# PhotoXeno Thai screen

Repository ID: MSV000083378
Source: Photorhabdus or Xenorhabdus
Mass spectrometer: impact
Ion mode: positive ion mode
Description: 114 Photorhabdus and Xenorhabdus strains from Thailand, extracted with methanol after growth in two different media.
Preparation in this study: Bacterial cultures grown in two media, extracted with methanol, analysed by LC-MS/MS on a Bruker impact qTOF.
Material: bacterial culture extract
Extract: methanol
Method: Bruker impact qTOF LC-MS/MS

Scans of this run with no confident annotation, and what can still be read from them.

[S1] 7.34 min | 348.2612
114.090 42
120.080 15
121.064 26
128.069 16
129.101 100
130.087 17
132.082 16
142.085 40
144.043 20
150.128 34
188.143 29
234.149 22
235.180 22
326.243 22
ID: Candidate ion formulas, none certain: C20H34N3O2+ (score 0.36, explains 92%). Low-mass fragments fit 150.128 C10H16N+.

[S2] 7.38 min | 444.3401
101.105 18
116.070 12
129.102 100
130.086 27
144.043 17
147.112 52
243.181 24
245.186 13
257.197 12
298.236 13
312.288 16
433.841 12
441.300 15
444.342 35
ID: Tentative composition C23H46N3O5+. Estimated probability 0.58.
Fragment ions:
101.105 C5H13N2+
116.070 C5H10NO2+
130.086 C6H12NO2+
144.043 C9H6NO+
147.112 C6H15N2O2+
245.186 C12H25N2O3+
298.236 C17H32NO3+
312.288 C19H38NO2+
444.342 C23H46N3O5+ precursor

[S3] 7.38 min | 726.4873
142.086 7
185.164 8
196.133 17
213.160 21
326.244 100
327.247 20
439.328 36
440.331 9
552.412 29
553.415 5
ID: C39H64N7O6+; most likely C39H63N7O6 as [M+H]+. No structure assigned. Estimated probability 0.81.
Structure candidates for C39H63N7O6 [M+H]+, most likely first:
15% CNC(C(=O)NC(C(=O)N(C)C(C(=O)N(C)C(C(=O)N(C)C(C(=O)NCC(=O)c1c[nH]c2ccccc12)C(C)C)C(C)C)C(C)C)C(C)C)C(C)C (in silico)
3% CC(C)C(N)C(=O)N(C)C(C(=O)N(C)C(C(=O)N(C)C(C(=O)N(C)C(C(=O)NCC(=O)c1c[nH]c2ccccc12)C(C)C)C(C)C)C(C)C)C(C)C (in silico)
82% not listed
Fragment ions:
142.086 C7H12NO2+
185.164 C10H21N2O+
196.133 C11H18NO2+
213.160 C11H21N2O2+
